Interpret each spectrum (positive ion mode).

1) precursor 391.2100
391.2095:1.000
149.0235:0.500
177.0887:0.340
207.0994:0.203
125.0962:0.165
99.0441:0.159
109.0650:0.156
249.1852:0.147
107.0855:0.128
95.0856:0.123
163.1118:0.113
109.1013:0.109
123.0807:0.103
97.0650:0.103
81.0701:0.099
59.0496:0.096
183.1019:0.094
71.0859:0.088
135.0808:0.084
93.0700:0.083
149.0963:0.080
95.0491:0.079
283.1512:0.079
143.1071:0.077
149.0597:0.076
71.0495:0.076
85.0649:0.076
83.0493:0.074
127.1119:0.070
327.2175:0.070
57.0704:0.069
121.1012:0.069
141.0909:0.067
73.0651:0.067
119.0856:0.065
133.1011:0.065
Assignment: Tentative composition C20H32NaO6+. Estimated probability 0.72. RT 2.8 min.
Assigned peaks: 57.0704 C4H9+ | 59.0496 C3H7O+ | 71.0495 C4H7O+ | 71.0859 C5H11+ | 73.0651 C4H9O+ | 81.0701 C6H9+ | 83.0493 C5H7O+ | 85.0649 C5H9O+ | 93.0700 C7H9+ | 95.0491 C6H7O+ | 95.0856 C7H11+ | 97.0650 C6H9O+ | 99.0441 C5H7O2+ | 107.0855 C8H11+ | 109.0650 C7H9O+ | 109.1013 C8H13+ | 119.0856 C9H11+ | 121.1012 C9H13+ | 123.0807 C8H11O+ | 125.0962 C8H13O+ | 127.1119 C8H15O+ | 133.1011 C10H13+ | 135.0808 C9H11O+ | 141.0909 C8H13O2+ | 143.1071 C8H15O2+ | 149.0235 C8H5O3+ | 149.0597 C9H9O2+ | 149.0963 C10H13O+ | 163.1118 C11H15O+ | 177.0887 C9H14NaO2+ | 183.1019 C10H15O3+ | 207.0994 C10H16NaO3+ loss of C10H16O3 | 249.1852 C16H25O2+ loss of C4H7NaO4 | 283.1512 C13H24NaO5+ loss of C7H8O | 327.2175 C18H31O5+ loss of C2HNaO | 391.2095 C20H32NaO6+ precursor

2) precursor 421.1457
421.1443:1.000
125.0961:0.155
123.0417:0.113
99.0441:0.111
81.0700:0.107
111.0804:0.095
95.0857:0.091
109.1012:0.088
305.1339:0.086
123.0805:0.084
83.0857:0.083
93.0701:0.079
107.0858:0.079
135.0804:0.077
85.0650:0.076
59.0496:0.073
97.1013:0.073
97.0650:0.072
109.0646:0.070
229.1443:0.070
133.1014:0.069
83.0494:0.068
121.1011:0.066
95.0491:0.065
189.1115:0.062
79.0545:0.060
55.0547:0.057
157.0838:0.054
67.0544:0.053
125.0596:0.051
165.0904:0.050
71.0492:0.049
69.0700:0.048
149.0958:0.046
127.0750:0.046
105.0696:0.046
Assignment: Ion C19H26NaO9+, likely [M+Na]+ of C19H26O9; structure open. Another ion of the same compound would help confirm this. Estimated probability 0.83. RT 2.9 min.
Assigned peaks: 55.0547 C4H7+ | 59.0496 C3H7O+ | 67.0544 C5H7+ | 69.0700 C5H9+ | 71.0492 C4H7O+ | 79.0545 C6H7+ | 81.0700 C6H9+ | 83.0494 C5H7O+ | 83.0857 C6H11+ | 85.0650 C5H9O+ | 93.0701 C7H9+ | 95.0491 C6H7O+ | 95.0857 C7H11+ | 97.0650 C6H9O+ | 97.1013 C7H13+ | 99.0441 C5H7O2+ | 105.0696 C8H9+ | 107.0858 C8H11+ | 109.0646 C7H9O+ | 109.1012 C8H13+ | 111.0804 C7H11O+ | 121.1011 C9H13+ | 123.0417 C5H8NaO2+ | 123.0805 C8H11O+ | 125.0596 C7H9O2+ | 125.0961 C8H13O+ | 127.0750 C7H11O2+ | 133.1014 C10H13+ | 135.0804 C9H11O+ | 149.0958 C10H13O+ | 157.0838 C6H14NaO3+ | 165.0904 C10H13O2+ | 189.1115 C9H17O4+ | 229.1443 C12H21O4+ loss of C7H5NaO5 | 421.1443 C19H26NaO9+ precursor

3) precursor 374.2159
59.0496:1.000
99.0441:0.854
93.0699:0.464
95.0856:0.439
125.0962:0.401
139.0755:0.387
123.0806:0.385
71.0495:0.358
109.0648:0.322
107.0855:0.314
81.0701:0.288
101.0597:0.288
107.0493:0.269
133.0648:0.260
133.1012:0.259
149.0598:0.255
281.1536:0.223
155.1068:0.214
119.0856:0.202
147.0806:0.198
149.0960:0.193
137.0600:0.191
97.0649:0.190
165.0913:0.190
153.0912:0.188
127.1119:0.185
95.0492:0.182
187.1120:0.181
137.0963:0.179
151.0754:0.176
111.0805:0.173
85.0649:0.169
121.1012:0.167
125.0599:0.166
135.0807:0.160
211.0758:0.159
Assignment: Small ions: 133.1012 C10H13+, 121.1012 C9H13+, 119.0856 C9H11+, 107.0855 C8H11+, 95.0856 C7H11+, 93.0699 C7H9+, 81.0701 C6H9+, 71.0495 C4H7O+, 59.0496 C3H7O+. Formula candidates: C22H32NO2S+, score 0.33; C18H32NO7+, score 0.17. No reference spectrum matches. RT 2.8 min.

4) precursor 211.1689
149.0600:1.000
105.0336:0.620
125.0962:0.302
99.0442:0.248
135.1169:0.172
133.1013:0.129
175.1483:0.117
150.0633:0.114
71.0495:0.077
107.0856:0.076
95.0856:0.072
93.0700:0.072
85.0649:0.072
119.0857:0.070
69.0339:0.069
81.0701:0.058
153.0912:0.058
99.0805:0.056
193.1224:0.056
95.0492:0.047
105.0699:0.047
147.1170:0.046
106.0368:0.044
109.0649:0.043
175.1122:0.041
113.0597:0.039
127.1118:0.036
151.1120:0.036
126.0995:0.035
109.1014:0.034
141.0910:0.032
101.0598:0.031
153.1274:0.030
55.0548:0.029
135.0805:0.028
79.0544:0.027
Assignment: Ion C13H23O2+, likely [M+H]+ of C13H22O2; structure open. RT 2.8 min.

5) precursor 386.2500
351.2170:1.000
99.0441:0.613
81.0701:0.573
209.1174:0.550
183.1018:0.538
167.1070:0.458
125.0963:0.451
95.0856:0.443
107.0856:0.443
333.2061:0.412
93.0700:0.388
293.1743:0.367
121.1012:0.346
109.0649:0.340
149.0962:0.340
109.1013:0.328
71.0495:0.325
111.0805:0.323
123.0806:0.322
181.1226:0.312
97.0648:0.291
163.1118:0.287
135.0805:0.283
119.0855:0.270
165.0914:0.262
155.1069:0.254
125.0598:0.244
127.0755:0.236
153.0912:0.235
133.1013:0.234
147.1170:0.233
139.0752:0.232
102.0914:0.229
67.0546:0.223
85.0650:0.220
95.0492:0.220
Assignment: Small ions: 147.1170 C11H15+, 133.1013 C10H13+, 121.1012 C9H13+, 119.0855 C9H11+, 109.1013 C8H13+, 107.0856 C8H11+, 95.0856 C7H11+, 93.0700 C7H9+, 81.0701 C6H9+, 67.0546 C5H7+. No formula scored well. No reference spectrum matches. RT 2.8 min.

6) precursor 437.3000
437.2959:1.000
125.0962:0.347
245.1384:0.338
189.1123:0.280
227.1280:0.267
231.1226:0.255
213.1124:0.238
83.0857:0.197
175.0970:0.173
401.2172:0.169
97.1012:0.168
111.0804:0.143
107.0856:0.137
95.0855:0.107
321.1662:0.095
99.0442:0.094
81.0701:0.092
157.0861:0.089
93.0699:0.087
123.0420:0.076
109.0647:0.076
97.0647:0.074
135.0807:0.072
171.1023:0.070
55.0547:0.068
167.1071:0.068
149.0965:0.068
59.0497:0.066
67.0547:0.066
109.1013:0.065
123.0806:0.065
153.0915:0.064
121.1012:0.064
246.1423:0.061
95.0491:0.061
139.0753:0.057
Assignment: Small ions: 171.1023 C9H15O3+, 121.1012 C9H13+, 109.1013 C8H13+, 107.0856 C8H11+, 97.1012 C7H13+, 95.0855 C7H11+, 93.0699 C7H9+, 83.0857 C6H11+, 81.0701 C6H9+, 67.0547 C5H7+, 59.0497 C3H7O+, 55.0547 C4H7+. Formula candidates: C24H41N2O5+, score 0.24; C22H46O6P+, score 0.08. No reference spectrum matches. RT 2.8 min.

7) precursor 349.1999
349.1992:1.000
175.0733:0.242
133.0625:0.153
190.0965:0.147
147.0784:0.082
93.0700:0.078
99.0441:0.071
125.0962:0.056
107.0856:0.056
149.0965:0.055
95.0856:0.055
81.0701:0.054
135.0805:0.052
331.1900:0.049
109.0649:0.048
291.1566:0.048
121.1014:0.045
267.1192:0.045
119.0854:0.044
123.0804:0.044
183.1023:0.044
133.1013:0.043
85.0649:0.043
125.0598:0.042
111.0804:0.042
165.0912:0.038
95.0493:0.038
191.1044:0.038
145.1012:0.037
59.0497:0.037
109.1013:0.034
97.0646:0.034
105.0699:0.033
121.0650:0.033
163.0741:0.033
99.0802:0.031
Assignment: Tentative composition C18H30NaO5+. Estimated probability 0.56. RT 2.9 min.
Assigned peaks: 59.0497 C3H7O+ | 81.0701 C6H9+ | 85.0649 C5H9O+ | 93.0700 C7H9+ | 95.0493 C6H7O+ | 95.0856 C7H11+ | 97.0646 C6H9O+ | 99.0441 C5H7O2+ | 99.0802 C6H11O+ | 105.0699 C8H9+ | 107.0856 C8H11+ | 109.0649 C7H9O+ | 109.1013 C8H13+ | 111.0804 C7H11O+ | 119.0854 C9H11+ | 121.0650 C8H9O+ | 121.1014 C9H13+ | 123.0804 C8H11O+ | 125.0598 C7H9O2+ | 125.0962 C8H13O+ | 133.0625 C7H10NaO+ | 133.1013 C10H13+ | 135.0805 C9H11O+ | 145.1012 C11H13+ | 147.0784 C8H12NaO+ | 149.0965 C10H13O+ | 163.0741 C8H12NaO2+ loss of C10H18O3 | 165.0912 C10H13O2+ loss of C8H17NaO3 | 175.0733 C9H12NaO2+ loss of C9H18O3 | 183.1023 C10H15O3+ loss of C8H15NaO2 | 191.1044 C10H16NaO2+ loss of C8H14O3 | 267.1192 C12H20NaO5+ loss of C6H10 | 291.1566 C15H24NaO4+ loss of C3H6O | 331.1900 C18H28NaO4+ loss of H2O | 349.1992 C18H30NaO5+ precursor

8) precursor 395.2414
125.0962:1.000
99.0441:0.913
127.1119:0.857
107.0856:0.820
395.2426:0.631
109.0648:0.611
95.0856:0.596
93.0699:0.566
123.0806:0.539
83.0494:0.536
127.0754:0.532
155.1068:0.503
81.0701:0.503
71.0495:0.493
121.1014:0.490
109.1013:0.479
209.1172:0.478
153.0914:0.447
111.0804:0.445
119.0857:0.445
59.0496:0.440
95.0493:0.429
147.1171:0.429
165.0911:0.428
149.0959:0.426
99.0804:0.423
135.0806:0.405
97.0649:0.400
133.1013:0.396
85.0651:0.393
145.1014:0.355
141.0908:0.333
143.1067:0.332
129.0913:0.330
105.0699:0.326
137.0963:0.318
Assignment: Tentative composition C22H35O6+. Estimated probability 0.67. RT 2.8 min.
Assigned peaks: 59.0496 C3H7O+ | 71.0495 C4H7O+ | 81.0701 C6H9+ | 83.0494 C5H7O+ | 85.0651 C5H9O+ | 93.0699 C7H9+ | 95.0493 C6H7O+ | 95.0856 C7H11+ | 97.0649 C6H9O+ | 99.0441 C5H7O2+ | 99.0804 C6H11O+ | 105.0699 C8H9+ | 107.0856 C8H11+ | 109.0648 C7H9O+ | 109.1013 C8H13+ | 111.0804 C7H11O+ | 119.0857 C9H11+ | 121.1014 C9H13+ | 123.0806 C8H11O+ | 125.0962 C8H13O+ | 127.0754 C7H11O2+ | 127.1119 C8H15O+ | 129.0913 C7H13O2+ | 133.1013 C10H13+ | 135.0806 C9H11O+ | 137.0963 C9H13O+ | 141.0908 C8H13O2+ | 143.1067 C8H15O2+ | 145.1014 C11H13+ | 147.1171 C11H15+ | 149.0959 C10H13O+ | 153.0914 C9H13O2+ | 155.1068 C9H15O2+ | 165.0911 C10H13O2+ | 209.1172 C12H17O3+ loss of C10H18O3 | 395.2426 C22H35O6+ precursor
Possible structures for C22H34O6 [M+H]+ (probability): CC1(C)OC2(CCC(C)(C3CCC(C4(C)CCC(=O)O4)O3)O2)C2(C)CCC1O2: 0.23 | not listed: 0.77

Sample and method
Species: Homo sapiens
Mass spectrometer: Q Exactive
Material: oral cavity swab
Extract: ethanol-water (9:1)
Time: day 5
Method: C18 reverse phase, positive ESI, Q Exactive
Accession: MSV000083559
